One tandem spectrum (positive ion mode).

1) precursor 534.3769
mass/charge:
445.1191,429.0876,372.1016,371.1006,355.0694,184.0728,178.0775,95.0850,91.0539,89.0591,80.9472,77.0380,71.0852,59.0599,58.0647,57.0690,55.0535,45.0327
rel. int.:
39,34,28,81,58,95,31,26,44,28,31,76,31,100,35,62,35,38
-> By mass alone: 91.0539 C7H7+, 71.0852 C5H11+, 58.0647 C3H8N+. Commonly read as 91.0539 (benzyl or tropylium), though other structures fit. Formula: undetermined. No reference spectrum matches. RT 19.9 min.

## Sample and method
Species named by the depositors: Water
Material: river water passive sampler extract
Method: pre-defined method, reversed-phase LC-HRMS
